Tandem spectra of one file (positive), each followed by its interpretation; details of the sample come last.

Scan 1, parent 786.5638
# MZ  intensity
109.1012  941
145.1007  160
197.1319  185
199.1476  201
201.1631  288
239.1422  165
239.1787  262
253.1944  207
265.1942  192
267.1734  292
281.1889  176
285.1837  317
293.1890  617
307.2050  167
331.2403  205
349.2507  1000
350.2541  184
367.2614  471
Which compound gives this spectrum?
Low-mass fragments fit 145.1007 C11H13+, 109.1012 C8H13+. RT 612 s.

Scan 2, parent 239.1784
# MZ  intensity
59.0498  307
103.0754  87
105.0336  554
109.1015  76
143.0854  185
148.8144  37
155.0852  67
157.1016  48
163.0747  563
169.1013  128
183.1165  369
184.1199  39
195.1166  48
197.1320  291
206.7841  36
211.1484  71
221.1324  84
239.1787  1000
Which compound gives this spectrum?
Precursor loses C2H4 to 211.1484, C3H6 to 197.1320, C4H8 to 183.1165. Low-mass fragments fit 169.1013 C13H13+, 157.1016 C12H13+, 155.0852 C12H11+, 143.0854 C11H11+, 109.1015 C8H13+. RT 612 s.

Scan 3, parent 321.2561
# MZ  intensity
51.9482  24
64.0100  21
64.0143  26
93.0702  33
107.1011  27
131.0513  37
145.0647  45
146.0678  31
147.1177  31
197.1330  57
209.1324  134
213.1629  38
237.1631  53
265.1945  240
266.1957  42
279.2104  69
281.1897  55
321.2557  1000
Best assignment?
Precursor loses C3H6 to 279.2104, C4H8 to 265.1945. Candidate ion formulas, none certain: C24H33+ (score 0.76, explains 56%). Under C24H33+: assigned ions: 279.2104 C21H27+, 265.1945 C20H25+, 237.1631 C18H21+, 213.1629 C16H21+, 209.1324 C16H17+, 197.1330 C15H17+, 147.1177 C11H15+, 93.0702 C7H9+. RT 611 s.

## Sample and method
The study covers: Bacteria, Fungi
Acquired on: Q Exactive Plus
This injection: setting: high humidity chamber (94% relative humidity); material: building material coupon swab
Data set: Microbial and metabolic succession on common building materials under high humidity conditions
